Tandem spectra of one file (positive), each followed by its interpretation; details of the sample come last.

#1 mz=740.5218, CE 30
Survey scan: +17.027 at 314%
(101.1012,151); (170.0583,140) = C4H13NO4P+; (184.0731,999) = C5H15NO4P+; (571.4717,428) = C37H63O4+ (C4H12NO4P lost)
-> Tentative composition C41H75NO8P+. Observed at 490 s.

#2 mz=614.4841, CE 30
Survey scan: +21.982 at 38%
(89.0599,756) = C4H9O2+; (133.0856,999) = C6H13O3+; (183.1528,292); (359.9557,313); (524.3141,319)
-> Likely formula C31H64O10 ([M+NH4]+, ion C31H68NO10+). Observed at 492 s.
Possible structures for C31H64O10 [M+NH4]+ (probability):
- CCCCCCCCCCCCCOCCOCCOCCOCCOCCOCCOCCOCCOCCO: 0.18
- something else: 0.82

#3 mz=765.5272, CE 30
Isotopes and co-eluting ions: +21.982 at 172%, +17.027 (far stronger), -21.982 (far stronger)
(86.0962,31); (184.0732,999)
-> Tentative composition C43H75NO8P+. Observed at 494 s.

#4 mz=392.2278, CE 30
(57.0699,157) = C4H9+; (71.0855,166) = C5H11+; (88.1116,96) = C5H14N+; (99.0436,67) = C5H7O2+; (149.0230,999) = C8H5O3+; (150.0263,387); (167.0340,99) = C8H7O4+; (272.8195,63)
-> Tentative composition C18H34NO8+. This ion alone may not settle the call. The spectrum may be mixed. Observed at 490 s.

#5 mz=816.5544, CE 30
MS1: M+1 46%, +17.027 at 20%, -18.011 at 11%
(86.0964,81) = C5H12N+; (124.9993,24); (146.9816,129); (184.0732,999) = C5H15NO4P+; (631.4687,25); (632.4789,70) = C38H67NO4P+ (C9H12O4 lost); (633.4733,138); (757.4695,44); (816.5426,44) = precursor
-> Tentative composition C47H79NO8P+. Observed at 491 s.

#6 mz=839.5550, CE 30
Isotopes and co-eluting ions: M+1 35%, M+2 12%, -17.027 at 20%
(184.0732,999) = C5H15NO4P+; (185.0768,99); (673.5074,58) = C40H70N2O4P+ (C5H10O6 lost); (817.6167,54)
-> Tentative composition C45H80N2O10P+. This ion alone may not settle the call. Observed at 491 s.

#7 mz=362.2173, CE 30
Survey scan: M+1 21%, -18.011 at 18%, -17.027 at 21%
(97.0651,802) = C6H9O+; (99.0440,999) = C5H7O2+; (101.0593,695) = C5H9O2+; (307.9792,765)
-> Ion formula C17H32NO7+; adduct and structure open. This scan alone may not settle the call. Observed at 493 s.
Possible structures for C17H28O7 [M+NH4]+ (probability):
- [6-oxo-6-(2-prop-2-enoyloxyethoxy)hexyl] 6-hydroxyhexanoate, C=CC(=O)OCCOC(=O)CCCCCOC(=O)CCCCCO: 0.10
- C=CC(=O)OCCCOC(C1COC(C)(C)O1)C1COC(C)(C)O1: 0.04
- something else: 0.86

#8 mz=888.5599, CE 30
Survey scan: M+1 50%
(138.9363,140); (143.9783,140); (143.9930,159); (183.8569,130); (184.0730,590) = C5H15NO4P+; (327.2894,636) = C20H39O3+; (611.4998,999) = C33H72O7P+
-> Tentative composition C46H83NO13P+. Observed at 494 s.

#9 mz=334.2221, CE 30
(97.0644,999) = C6H9O+; (101.0598,644) = C5H9O2+; (123.0798,475) = C8H11O+; (149.0596,517) = C9H9O2+ (C7H23NO4 lost)
-> Ion formula C16H32NO6+; adduct and structure open. This scan alone may not settle the call. The spectrum may be mixed. Observed at 492 s.

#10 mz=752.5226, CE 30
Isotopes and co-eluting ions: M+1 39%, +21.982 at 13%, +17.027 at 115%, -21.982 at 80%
(146.9825,141); (170.0587,132); (184.0730,999) = C5H15NO4P+; (367.4184,123); (583.4715,388) = C38H63O4+ (C4H12NO4P lost)
-> Likely formula C42H74NO8P ([M+H]+, ion C42H75NO8P+). Likely class: Glycerophospholipids. Observed at 494 s.

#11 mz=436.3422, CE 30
(99.0442,623) = C5H7O2+; (148.9543,365); (149.0233,999) = C8H5O3+
-> Tentative composition C26H46NO4+. Likely class: Benzene and substituted derivatives. The spectrum may be mixed. Observed at 490 s.

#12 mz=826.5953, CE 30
(146.9817,511); (184.0732,428) = C5H15NO4P+; (337.2737,31); (621.4899,84); (643.3276,24); (643.4695,999) = C36H68O7P+ (C10H17NO2 lost); (644.4711,160); (767.4608,219); (768.4691,33)
-> Probably PC 38:4;O, C46H84NO9P, as [M+H]+. This scan alone may not settle the call. The spectrum may be mixed. Observed at 495 s.

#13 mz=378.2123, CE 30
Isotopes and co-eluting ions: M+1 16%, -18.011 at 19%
(97.0646,936) = C6H9O+; (99.0441,999) = C5H7O2+; (170.9130,553); (195.7937,694)
-> Likely formula C17H28O8 ([M+NH4]+, ion C17H32NO8+). This scan alone may not settle the call. Observed at 494 s.
Possible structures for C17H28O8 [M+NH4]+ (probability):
- C(OCC(COCC1CO1)(COCC1CO1)COCC1CO1)C1CO1: 0.34
- CCC(=O)OCC(COC(=O)CC)(COC(=O)CC)COC(=O)CC: 0.05
- something else: 0.61

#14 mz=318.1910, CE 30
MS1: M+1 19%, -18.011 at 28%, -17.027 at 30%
(68.0361,372); (97.0646,999) = C6H9O+; (99.0443,517) = C5H7O2+; (113.0599,491) = C6H9O2+; (115.0747,454) = C6H11O2+; (157.0865,516) = C8H13O3+ (C7H15NO3 lost)
-> Likely formula C15H24O6 ([M+NH4]+, ion C15H28NO6+). Observed at 496 s.

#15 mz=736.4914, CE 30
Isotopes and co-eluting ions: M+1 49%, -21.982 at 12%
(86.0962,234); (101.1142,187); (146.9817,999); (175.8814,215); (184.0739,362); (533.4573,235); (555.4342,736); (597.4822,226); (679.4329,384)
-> Tentative composition C41H71NO8P+. This scan alone may not settle the call. Observed at 491 s.

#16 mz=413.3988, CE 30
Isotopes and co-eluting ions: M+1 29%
(57.0699,327) = C4H9+; (68.9620,264); (69.0700,374) = C5H9+; (71.0855,521) = C5H11+; (83.0854,502) = C6H11+; (85.1009,389) = C6H13+; (97.1012,563) = C7H13+; (98.1042,456); (119.0857,999) = C9H11+; (125.1330,297) = C9H17+; (361.8518,286)
-> Tentative composition C26H53O3+. This scan alone may not settle the call. Observed at 493 s.
Possible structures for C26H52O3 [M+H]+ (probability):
- hydroxyhexacosanoate, CCCCCCCCCCCCCCCCCCCCCCCCC(O)C(=O)O: 0.08
- octyl 12-hydroxyoctadecanoate, CCCCCCCCOC(=O)CCCCCCCCCCC(O)CCCCCC: 0.05
- 2-hydroxybutyl docosanoate, CCCCCCCCCCCCCCCCCCCCCC(=O)OCC(O)CC: 0.03
- something else: 0.84

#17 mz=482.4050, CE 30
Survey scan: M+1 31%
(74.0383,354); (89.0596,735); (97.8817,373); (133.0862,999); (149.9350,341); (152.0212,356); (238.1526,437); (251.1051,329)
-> Ion formula C25H56NO7+; adduct and structure open. This scan alone may not settle the call. Observed at 493 s.

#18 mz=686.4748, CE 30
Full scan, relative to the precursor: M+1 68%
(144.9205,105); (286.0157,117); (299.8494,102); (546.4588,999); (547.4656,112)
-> Tentative composition C37H69NO8P+. This scan alone may not settle the call. Observed at 490 s.

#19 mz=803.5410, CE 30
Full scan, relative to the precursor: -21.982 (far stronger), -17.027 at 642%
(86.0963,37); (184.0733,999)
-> Ion formula C44H78NNaO8P+; adduct and structure open. Likely class: Glycerophospholipids. The selected precursor is its M+1 isotope peak. Observed at 491 s.

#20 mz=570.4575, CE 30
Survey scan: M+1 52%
(89.0595,876) = C4H9O2+; (133.0861,999) = C6H13O3+; (177.1112,448) = C8H17O4+; (295.7550,254)
-> Tentative composition C29H64NO9+. Observed at 492 s.

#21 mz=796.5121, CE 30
(86.0963,48) = C5H12N+; (95.0856,30); (125.0000,46) = C2H6O4P+; (134.9942,28); (146.9820,59); (155.1997,30); (184.0730,999) = C5H15NO4P+; (185.0766,316); (186.0775,291); (187.0809,53); (212.2344,28); (339.2906,94); (412.8605,31); (623.5025,116) = C41H67O4+ (C2H8NO6P lost); (643.4695,37)
-> Likely formula C43H74NO10P ([M+H]+, ion C43H75NO10P+). Likely class: Glycerophospholipids. The spectrum may be mixed. Observed at 491 s.

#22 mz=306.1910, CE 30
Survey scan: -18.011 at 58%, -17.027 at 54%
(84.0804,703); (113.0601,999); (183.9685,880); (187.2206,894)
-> Tentative composition C14H28NO6+. Some main peaks are unassigned, so the spectrum may be mixed. Observed at 490 s.

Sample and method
Source: Caenorhabditis elegans
Mass spectrometer: Thermo Orbitrap ID-X Tribrid
Study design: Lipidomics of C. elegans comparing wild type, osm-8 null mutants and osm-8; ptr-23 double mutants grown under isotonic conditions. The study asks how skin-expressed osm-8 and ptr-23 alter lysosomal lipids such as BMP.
Sample metadata: time: day 1 adult; genotype: wild type; material: whole worms (day 1 adults); medium: NGM plates with OP50, 51 mM NaCl; method: positive mode lipidomics, C18
Title: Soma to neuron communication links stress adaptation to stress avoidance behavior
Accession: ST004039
